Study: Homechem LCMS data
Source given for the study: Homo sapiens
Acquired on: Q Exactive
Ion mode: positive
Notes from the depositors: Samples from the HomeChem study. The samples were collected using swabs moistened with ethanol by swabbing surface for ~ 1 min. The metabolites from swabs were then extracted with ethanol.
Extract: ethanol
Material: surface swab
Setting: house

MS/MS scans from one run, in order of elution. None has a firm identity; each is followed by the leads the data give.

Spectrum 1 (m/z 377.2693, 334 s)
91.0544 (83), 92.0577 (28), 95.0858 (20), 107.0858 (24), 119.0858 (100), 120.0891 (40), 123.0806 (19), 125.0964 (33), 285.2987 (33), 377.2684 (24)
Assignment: Tentative composition C23H37O4+.
Fragment ions: 91.0544 C7H7+; 95.0858 C7H11+; 107.0858 C8H11+; 119.0858 C9H11+; 123.0806 C8H11O+; 125.0964 C8H13O+; 377.2684 precursor

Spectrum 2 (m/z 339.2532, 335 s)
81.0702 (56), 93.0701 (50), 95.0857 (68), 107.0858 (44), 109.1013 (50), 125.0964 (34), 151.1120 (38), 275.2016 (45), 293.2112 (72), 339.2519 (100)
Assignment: A weak lead: FA 18:3;O2 ethyl ester, C20H34O4, [M+H]+.
Fragment ions: 81.0702 C6H9+; 93.0701 C7H9+; 95.0857 C7H11+; 107.0858 C8H11+; 109.1013 C8H13+; 125.0964 C8H13O+; 151.1120 C10H15O+; 275.2016 C18H27O2+ (loss of C2H8O2); 293.2112 C18H29O3+ (loss of C2H6O); 339.2519 precursor

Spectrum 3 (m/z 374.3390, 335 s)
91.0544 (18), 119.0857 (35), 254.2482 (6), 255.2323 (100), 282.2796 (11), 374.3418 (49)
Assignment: Low-mass fragments fit 119.0857 C9H11+, 91.0544 C7H7+. Possible markers: 91.0544 (benzyl or tropylium). Formula candidates: C20H44N3O3+ (score 0.24, explains 100%).

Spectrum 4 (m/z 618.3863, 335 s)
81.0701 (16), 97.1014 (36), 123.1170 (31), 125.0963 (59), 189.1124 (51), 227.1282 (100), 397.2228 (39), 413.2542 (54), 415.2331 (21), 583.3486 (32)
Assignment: Tentative composition C31H56NO11+.
Fragment ions: 81.0701 C6H9+; 97.1014 C7H13+; 123.1170 C9H15+; 125.0963 C8H13O+; 189.1124 C9H17O4+; 227.1282 C12H19O4+; 397.2228 C21H33O7+; 413.2542 C22H37O7+; 415.2331 C21H35O8+; 583.3486 C31H51O10+ (loss of H2O + NH3)

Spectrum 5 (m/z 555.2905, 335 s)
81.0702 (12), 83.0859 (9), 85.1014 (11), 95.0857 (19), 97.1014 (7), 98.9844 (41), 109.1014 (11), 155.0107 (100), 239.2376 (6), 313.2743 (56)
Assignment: Likely the lipid LPI 16:0 (C25H49O12P, [M+H-H2O]+).
Fragment ions: 81.0702 C6H9+; 83.0859 C6H11+; 85.1014 C6H13+; 95.0857 C7H11+; 97.1014 C7H13+; 98.9844 H4O4P+; 109.1014 C8H13+; 155.0107 C3H8O5P+; 239.2376 C16H31O+; 313.2743 C19H37O3+

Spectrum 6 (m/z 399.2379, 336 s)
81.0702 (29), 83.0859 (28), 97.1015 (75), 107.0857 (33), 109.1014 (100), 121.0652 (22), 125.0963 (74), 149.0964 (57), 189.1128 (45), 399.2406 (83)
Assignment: Tentative composition C21H35O7+. May be an in-source fragment.
Fragment ions: 81.0702 C6H9+; 83.0859 C6H11+; 97.1015 C7H13+; 107.0857 C8H11+; 109.1014 C8H13+; 121.0652 C8H9O+; 125.0963 C8H13O+; 149.0964 C10H13O+; 189.1128 C9H17O4+; 399.2406 precursor

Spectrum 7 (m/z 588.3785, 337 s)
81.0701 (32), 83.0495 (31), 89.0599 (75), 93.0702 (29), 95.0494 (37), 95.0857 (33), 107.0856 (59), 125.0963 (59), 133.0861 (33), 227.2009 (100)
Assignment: Likely formula C30H50O10 ([M+NH4]+, ion C30H54NO10+).
Fragment ions: 81.0701 C6H9+; 83.0495 C5H7O+; 89.0599 C4H9O2+; 93.0702 C7H9+; 95.0494 C6H7O+; 95.0857 C7H11+; 107.0856 C8H11+; 125.0963 C8H13O+; 133.0861 C6H13O3+; 227.2009 C14H27O2+

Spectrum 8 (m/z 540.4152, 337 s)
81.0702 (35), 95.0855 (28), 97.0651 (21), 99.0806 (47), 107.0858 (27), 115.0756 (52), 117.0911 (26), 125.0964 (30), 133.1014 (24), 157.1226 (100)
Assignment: Low-mass fragments fit 157.1226 C9H17O2+, 133.1014 C10H13+, 125.0964 C8H13O+, 117.0911 C6H13O2+, 115.0756 C6H11O2+, 107.0858 C8H11+, 99.0806 C6H11O+, 97.0651 C6H9O+, 95.0855 C7H11+, 81.0702 C6H9+.

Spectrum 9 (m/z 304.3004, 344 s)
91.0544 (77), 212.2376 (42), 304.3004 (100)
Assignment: [M]+ of C21H38N: Benzododecinium, CCCCCCCCCCCC[N+](C)(C)Cc1ccccc1, or an isomer much like it. Class: Benzene and substituted derivatives.
Fragment ions: 91.0544 C7H7+; 212.2376 C14H30N+ (loss of C7H8); 304.3004 precursor
Ranked candidates for C21H38N [M]+: 0.97 Benzododecinium, CCCCCCCCCCCC[N+](C)(C)Cc1ccccc1; 0.03 none of these

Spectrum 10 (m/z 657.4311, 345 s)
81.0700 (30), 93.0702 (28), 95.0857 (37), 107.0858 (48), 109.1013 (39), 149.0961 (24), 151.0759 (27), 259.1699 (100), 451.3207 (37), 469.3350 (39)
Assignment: Low-mass fragments fit 151.0759 C9H11O2+, 149.0961 C10H13O+, 109.1013 C8H13+, 107.0858 C8H11+, 95.0857 C7H11+, 93.0702 C7H9+, 81.0700 C6H9+.

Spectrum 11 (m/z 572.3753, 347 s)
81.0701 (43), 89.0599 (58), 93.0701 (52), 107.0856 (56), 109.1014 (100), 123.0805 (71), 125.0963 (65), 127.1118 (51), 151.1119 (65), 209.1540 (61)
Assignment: Low-mass fragments fit 151.1119 C10H15O+, 127.1118 C8H15O+, 125.0963 C8H13O+, 123.0805 C8H11O+, 109.1014 C8H13+, 107.0856 C8H11+, 93.0701 C7H9+, 89.0599 C4H9O2+, 81.0701 C6H9+. Possible markers: 89.0599 (polyethylene glycol unit).

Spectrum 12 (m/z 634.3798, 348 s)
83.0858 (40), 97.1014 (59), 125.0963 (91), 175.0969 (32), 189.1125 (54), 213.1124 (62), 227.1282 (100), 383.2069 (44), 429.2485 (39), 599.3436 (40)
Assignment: Likely formula C31H52O12 ([M+NH4]+, ion C31H56NO12+).
Fragment ions: 83.0858 C6H11+; 97.1014 C7H13+; 125.0963 C8H13O+; 175.0969 C8H15O4+; 189.1125 C9H17O4+; 213.1124 C11H17O4+; 227.1282 C12H19O4+; 383.2069 C20H31O7+; 429.2485 C22H37O8+; 599.3436 C31H51O11+ (loss of H2O + NH3)

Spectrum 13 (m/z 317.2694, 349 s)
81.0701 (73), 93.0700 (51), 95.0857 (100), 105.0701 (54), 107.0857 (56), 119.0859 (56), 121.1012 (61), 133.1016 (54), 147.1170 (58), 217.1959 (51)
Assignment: Tentative composition C18H37O4+.
Fragment ions: 81.0701 C6H9+; 93.0700 C7H9+; 95.0857 C7H11+; 105.0701 C8H9+; 107.0857 C8H11+; 119.0859 C9H11+; 121.1012 C9H13+; 133.1016 C10H13+; 147.1170 C11H15+; 217.1959 C16H25+
Ranked candidates for C18H36O4 [M+H]+: 0.05 10,18-dihydroxyoctadecanoic acid, O=C(O)CCCCCCCCC(O)CCCCCCCCO; 0.03 12,18-dihydroxyoctadecanoate, O=C(O)CCCCCCCCCCC(O)CCCCCCO; 0.03 9,18-dihydroxyoctadecanoic acid, O=C(O)CCCCCCCC(O)CCCCCCCCCO; 0.89 none of these

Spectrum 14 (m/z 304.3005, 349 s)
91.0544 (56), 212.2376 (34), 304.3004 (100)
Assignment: [M]+ of C21H38N: Benzododecinium, CCCCCCCCCCCC[N+](C)(C)Cc1ccccc1, or an isomer much like it. Class: Benzene and substituted derivatives.
Fragment ions: 91.0544 C7H7+; 212.2376 C14H30N+ (loss of C7H8); 304.3004 precursor
Ranked candidates for C21H38N [M]+: 0.97 Benzododecinium, CCCCCCCCCCCC[N+](C)(C)Cc1ccccc1; 0.03 none of these

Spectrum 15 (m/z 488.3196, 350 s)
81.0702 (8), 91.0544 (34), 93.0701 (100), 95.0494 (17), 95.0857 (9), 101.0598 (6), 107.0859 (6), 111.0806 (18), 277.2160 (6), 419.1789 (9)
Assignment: Low-mass fragments fit 111.0806 C7H11O+, 107.0859 C8H11+, 101.0598 C5H9O2+, 95.0857 C7H11+, 95.0494 C6H7O+, 93.0701 C7H9+, 91.0544 C7H7+, 81.0702 C6H9+. Possible markers: 91.0544 (benzyl or tropylium). Formula candidates: C29H46NO3S+ (score 0.20, explains 89%).

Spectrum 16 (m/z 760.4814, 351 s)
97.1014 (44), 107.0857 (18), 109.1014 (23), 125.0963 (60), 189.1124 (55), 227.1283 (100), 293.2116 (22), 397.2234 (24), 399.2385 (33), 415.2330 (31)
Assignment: Low-mass fragments fit 125.0963 C8H13O+, 109.1014 C8H13+, 107.0857 C8H11+, 97.1014 C7H13+.

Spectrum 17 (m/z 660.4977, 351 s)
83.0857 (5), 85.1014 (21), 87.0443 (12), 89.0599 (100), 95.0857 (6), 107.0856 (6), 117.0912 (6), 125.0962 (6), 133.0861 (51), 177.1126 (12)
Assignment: Low-mass fragments fit 133.0861 C6H13O3+, 125.0962 C8H13O+, 117.0912 C6H13O2+, 107.0856 C8H11+, 95.0857 C7H11+, 89.0599 C4H9O2+, 87.0443 C4H7O2+, 85.1014 C6H13+, 83.0857 C6H11+. Possible markers: 133.0861 (polyethylene glycol unit), 89.0599 (polyethylene glycol unit).

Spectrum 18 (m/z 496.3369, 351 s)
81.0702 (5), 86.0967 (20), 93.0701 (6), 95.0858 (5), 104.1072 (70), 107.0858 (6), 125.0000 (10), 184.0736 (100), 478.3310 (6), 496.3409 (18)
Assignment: Low-mass fragments fit 107.0858 C8H11+, 104.1072 C5H14NO+, 93.0701 C7H9+, 86.0967 C5H12N+. Possible markers: 104.1072 (choline).

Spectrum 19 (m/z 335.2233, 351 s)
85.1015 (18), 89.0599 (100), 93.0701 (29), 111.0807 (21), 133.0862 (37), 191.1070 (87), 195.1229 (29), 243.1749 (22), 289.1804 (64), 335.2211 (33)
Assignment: Likely formula C20H30O4 ([M+H]+, ion C20H31O4+).
Fragment ions: 85.1015 C6H13+; 93.0701 C7H9+; 111.0807 C7H11O+; 191.1070 C12H15O2+; 243.1749 C17H23O+ (loss of C3H8O3); 289.1804 C18H25O3+ (loss of C2H6O); 335.2211 precursor

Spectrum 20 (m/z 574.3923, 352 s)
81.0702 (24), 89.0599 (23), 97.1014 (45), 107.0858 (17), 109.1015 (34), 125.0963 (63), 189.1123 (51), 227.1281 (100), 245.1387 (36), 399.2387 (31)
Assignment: Low-mass fragments fit 125.0963 C8H13O+, 109.1015 C8H13+, 107.0858 C8H11+, 97.1014 C7H13+, 89.0599 C4H9O2+, 81.0702 C6H9+. Possible markers: 89.0599 (polyethylene glycol unit). Formula candidates: C37H52NO4+ (score 0.08, explains 89%).

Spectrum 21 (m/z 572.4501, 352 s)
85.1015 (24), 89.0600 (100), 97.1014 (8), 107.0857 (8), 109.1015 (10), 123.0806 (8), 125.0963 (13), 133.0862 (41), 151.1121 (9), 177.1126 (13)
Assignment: Low-mass fragments fit 151.1121 C10H15O+, 133.0862 C6H13O3+, 125.0963 C8H13O+, 123.0806 C8H11O+, 109.1015 C8H13+, 107.0857 C8H11+, 97.1014 C7H13+, 89.0600 C4H9O2+, 85.1015 C6H13+. Possible markers: 133.0862 (polyethylene glycol unit), 89.0600 (polyethylene glycol unit).

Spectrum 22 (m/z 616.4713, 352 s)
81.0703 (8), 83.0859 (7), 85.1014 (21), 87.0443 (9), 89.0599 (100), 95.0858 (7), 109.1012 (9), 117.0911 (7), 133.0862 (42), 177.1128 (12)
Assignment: Low-mass fragments fit 133.0862 C6H13O3+, 117.0911 C6H13O2+, 109.1012 C8H13+, 95.0858 C7H11+, 89.0599 C4H9O2+, 87.0443 C4H7O2+, 85.1014 C6H13+, 83.0859 C6H11+, 81.0703 C6H9+. Possible markers: 133.0862 (polyethylene glycol unit), 89.0599 (polyethylene glycol unit).

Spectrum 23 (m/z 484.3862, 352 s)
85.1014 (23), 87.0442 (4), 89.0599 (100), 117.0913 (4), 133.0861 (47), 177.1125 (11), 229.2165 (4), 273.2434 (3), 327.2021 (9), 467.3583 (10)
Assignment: [M+NH4]+ of C24H50O8; a weak lead is CCCCCCCCCCOCCOCCOCCOCCOCCOCCOCCO or something close to it. Class: Organooxygen compounds.
Fragment ions: 85.1014 C6H13+; 89.0599 C4H9O2+; 133.0861 C6H13O3+; 177.1125 C8H17O4+; 229.2165 C14H29O2+; 327.2021 C14H31O8+; 467.3583 C24H51O8+ (loss of NH3)
Ranked candidates for C24H50O8 [M+NH4]+: 0.66 CCCCCCCCCCOCCOCCOCCOCCOCCOCCOCCO; 0.34 none of these

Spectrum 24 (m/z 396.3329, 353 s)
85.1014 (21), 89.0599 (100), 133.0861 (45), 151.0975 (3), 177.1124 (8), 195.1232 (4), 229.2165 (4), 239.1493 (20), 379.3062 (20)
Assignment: [M+NH4]+ of C20H42O6; a weak lead is 2-[2-[2-[2-(2-decoxyethoxy)ethoxy]ethoxy]ethoxy]ethanol, CCCCCCCCCCOCCOCCOCCOCCOCCO or something close to it. Class: Organooxygen compounds.
Fragment ions: 85.1014 C6H13+; 89.0599 C4H9O2+; 133.0861 C6H13O3+; 177.1124 C8H17O4+; 239.1493 C10H23O6+; 379.3062 C20H43O6+ (loss of NH3)
Ranked candidates for C20H42O6 [M+NH4]+: 0.51 2-[2-[2-[2-(2-decoxyethoxy)ethoxy]ethoxy]ethoxy]ethanol, CCCCCCCCCCOCCOCCOCCOCCOCCO; 0.06 CCCCC(C)CCCCOCCOCCOCCOCCOCCO; 0.05 CCCCCCC(C)CCOCCOCCOCCOCCOCCO; 0.04 CC(C)CCCCCCCOCCOCCOCCOCCOCCO; 0.04 CCCCCC(C)CCCOCCOCCOCCOCCOCCO; 0.30 none of these

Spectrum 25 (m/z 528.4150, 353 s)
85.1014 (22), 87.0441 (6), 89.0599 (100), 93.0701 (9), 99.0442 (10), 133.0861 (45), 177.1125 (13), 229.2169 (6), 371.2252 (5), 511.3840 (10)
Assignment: Low-mass fragments fit 133.0861 C6H13O3+, 99.0442 C5H7O2+, 93.0701 C7H9+, 89.0599 C4H9O2+, 87.0441 C4H7O2+, 85.1014 C6H13+. Possible markers: 133.0861 (polyethylene glycol unit), 89.0599 (polyethylene glycol unit).

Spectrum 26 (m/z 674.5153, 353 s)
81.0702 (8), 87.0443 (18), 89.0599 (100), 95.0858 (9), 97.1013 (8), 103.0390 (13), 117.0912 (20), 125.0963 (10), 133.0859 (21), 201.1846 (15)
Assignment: Low-mass fragments fit 133.0859 C6H13O3+, 125.0963 C8H13O+, 117.0912 C6H13O2+, 103.0390 C4H7O3+, 97.1013 C7H13+, 95.0858 C7H11+, 89.0599 C4H9O2+, 87.0443 C4H7O2+, 81.0702 C6H9+. Possible markers: 133.0859 (polyethylene glycol unit), 89.0599 (polyethylene glycol unit).

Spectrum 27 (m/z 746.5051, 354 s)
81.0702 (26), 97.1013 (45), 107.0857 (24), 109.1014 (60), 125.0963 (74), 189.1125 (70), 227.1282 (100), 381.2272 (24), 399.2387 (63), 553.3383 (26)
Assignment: Likely formula C39H68O12 ([M+NH4]+, ion C39H72NO12+).
Fragment ions: 81.0702 C6H9+; 97.1013 C7H13+; 107.0857 C8H11+; 109.1014 C8H13+; 125.0963 C8H13O+; 189.1125 C9H17O4+; 227.1282 C12H19O4+; 381.2272 C21H33O6+; 399.2387 C21H35O7+

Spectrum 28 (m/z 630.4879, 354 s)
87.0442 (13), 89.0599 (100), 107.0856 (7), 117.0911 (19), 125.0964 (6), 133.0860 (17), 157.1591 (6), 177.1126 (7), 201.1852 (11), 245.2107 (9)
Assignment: Low-mass fragments fit 157.1591 C10H21O+, 133.0860 C6H13O3+, 125.0964 C8H13O+, 117.0911 C6H13O2+, 107.0856 C8H11+, 89.0599 C4H9O2+, 87.0442 C4H7O2+. Possible markers: 133.0860 (polyethylene glycol unit), 89.0599 (polyethylene glycol unit).

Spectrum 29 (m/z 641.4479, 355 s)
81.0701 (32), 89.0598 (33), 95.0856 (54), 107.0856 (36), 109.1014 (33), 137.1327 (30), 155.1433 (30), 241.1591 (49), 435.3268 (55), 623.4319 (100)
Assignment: Low-mass fragments fit 155.1433 C10H19O+, 137.1327 C10H17+, 109.1014 C8H13+, 107.0856 C8H11+, 95.0856 C7H11+, 89.0598 C4H9O2+, 81.0701 C6H9+. Possible markers: 89.0598 (polyethylene glycol unit).

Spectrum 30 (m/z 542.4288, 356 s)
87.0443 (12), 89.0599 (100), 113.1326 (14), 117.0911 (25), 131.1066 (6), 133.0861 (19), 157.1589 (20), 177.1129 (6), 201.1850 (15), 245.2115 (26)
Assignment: Likely formula C27H56O9 ([M+NH4]+, ion C27H60NO9+). A better scan would help confirm this.
Fragment ions: 87.0443 C4H7O2+; 89.0599 C4H9O2+; 113.1326 C8H17+; 117.0911 C6H13O2+; 131.1066 C7H15O2+; 133.0861 C6H13O3+; 157.1589 C10H21O+; 177.1129 C8H17O4+; 201.1850 C12H25O2+; 245.2115 C14H29O3+
Ranked candidates for C27H56O9 [M+NH4]+: 0.37 CCCCCCCCCCCOCCOCCOCCOCCOCCOCCOCCOCCO; 0.63 none of these

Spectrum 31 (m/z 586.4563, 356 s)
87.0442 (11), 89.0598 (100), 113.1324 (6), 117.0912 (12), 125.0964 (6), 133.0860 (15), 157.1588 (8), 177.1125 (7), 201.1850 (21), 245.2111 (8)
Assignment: Likely formula C29H60O10 ([M+NH4]+, ion C29H64NO10+). A better scan would help confirm this.
Fragment ions: 87.0442 C4H7O2+; 89.0598 C4H9O2+; 113.1324 C8H17+; 117.0912 C6H13O2+; 125.0964 C8H13O+; 133.0860 C6H13O3+; 157.1588 C10H21O+; 177.1125 C8H17O4+; 201.1850 C12H25O2+; 245.2111 C14H29O3+

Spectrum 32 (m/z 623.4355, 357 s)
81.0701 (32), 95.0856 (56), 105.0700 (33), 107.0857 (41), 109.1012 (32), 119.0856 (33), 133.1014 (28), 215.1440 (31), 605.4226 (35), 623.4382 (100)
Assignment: Low-mass fragments fit 133.1014 C10H13+, 119.0856 C9H11+, 109.1012 C8H13+, 107.0857 C8H11+, 105.0700 C8H9+, 95.0856 C7H11+, 81.0701 C6H9+. Formula candidates: C36H63O6S+ (score 0.22, explains 95%).

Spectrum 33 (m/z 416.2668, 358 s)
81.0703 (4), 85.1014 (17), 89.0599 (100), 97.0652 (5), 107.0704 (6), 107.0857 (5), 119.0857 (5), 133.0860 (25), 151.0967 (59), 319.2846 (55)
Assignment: [M+NH4]+ of C18H38O7S; a weak lead is 2-[2-(2-dodecoxyethoxy)ethoxy]ethyl hydrogen sulfate, CCCCCCCCCCCCOCCOCCOCCOS(=O)(=O)O or something close to it. Class: Organic sulfuric acids and derivatives.
Fragment ions: 81.0703 C6H9+; 85.1014 C6H13+; 89.0599 C4H9O2+; 97.0652 C6H9O+; 107.0704 C4H11O3+; 107.0857 C8H11+; 119.0857 C9H11+; 133.0860 C6H13O3+; 151.0967 C6H15O4+; 319.2846 C18H39O4+ (loss of H3NO3S)
Ranked candidates for C18H38O7S [M+NH4]+: 0.68 2-[2-(2-dodecoxyethoxy)ethoxy]ethyl hydrogen sulfate, CCCCCCCCCCCCOCCOCCOCCOS(=O)(=O)O; 0.32 none of these

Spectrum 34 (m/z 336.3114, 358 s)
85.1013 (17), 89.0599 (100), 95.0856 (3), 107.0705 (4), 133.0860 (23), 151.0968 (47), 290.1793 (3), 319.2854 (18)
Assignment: Likely Triethylene Glycol Monododecyl Ether, CCCCCCCCCCCCOCCOCCOCCO or a close isomer (C18H38O4, [M+NH4]+). Class: Organooxygen compounds.
Fragment ions: 85.1013 C6H13+; 107.0705 C4H11O3+; 151.0968 C6H15O4+; 319.2854 C18H39O4+ (loss of NH3)
Ranked candidates for C18H38O4 [M+NH4]+: 0.71 Triethylene Glycol Monododecyl Ether, CCCCCCCCCCCCOCCOCCOCCO; 0.06 2-[2-[2-(10-methylundecoxy)ethoxy]ethoxy]ethanol, CC(C)CCCCCCCCCOCCOCCOCCO; 0.05 2-[2-[2-(3-methylundecoxy)ethoxy]ethoxy]ethanol, CCCCCCCCC(C)CCOCCOCCOCCO; 0.04 2-[2-[2-(9-methylundecoxy)ethoxy]ethoxy]ethanol, CCC(C)CCCCCCCCOCCOCCOCCO; 0.03 2-[2-[2-(5-methylundecoxy)ethoxy]ethoxy]ethanol, CCCCCCC(C)CCCCOCCOCCOCCO; 0.11 none of these
